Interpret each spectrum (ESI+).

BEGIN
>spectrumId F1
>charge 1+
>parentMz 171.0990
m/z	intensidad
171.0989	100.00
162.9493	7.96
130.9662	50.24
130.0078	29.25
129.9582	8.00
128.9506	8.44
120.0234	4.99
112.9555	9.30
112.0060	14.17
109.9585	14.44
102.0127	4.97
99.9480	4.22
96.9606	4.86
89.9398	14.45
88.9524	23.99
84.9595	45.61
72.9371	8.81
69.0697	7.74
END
Unassigned. Observed at 1.2 min.

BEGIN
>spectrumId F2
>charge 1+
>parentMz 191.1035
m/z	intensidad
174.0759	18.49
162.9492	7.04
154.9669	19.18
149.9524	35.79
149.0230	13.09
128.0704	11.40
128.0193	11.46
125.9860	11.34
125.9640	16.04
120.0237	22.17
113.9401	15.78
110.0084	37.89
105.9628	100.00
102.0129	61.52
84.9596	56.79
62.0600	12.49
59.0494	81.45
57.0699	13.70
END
By mass alone: 62.0600 C2H8NO+, 59.0494 C3H7O+, 57.0699 C4H9+. Observed at 1.2 min.

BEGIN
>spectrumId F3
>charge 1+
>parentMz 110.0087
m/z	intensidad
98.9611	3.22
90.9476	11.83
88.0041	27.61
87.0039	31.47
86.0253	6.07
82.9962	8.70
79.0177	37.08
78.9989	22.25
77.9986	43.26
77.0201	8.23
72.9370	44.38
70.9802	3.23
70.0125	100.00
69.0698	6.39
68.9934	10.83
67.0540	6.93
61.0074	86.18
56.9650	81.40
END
No annotation. Observed at 1.2 min.

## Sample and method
The study covers: Bacteria, Fungi
Acquired on: Q Exactive Plus
Sample: method: reverse phase LC-MS/MS, Q Exactive Plus; extract: ethanol swab extract; material: surface swab extract (ethanol) of wetted wood coupon
Title: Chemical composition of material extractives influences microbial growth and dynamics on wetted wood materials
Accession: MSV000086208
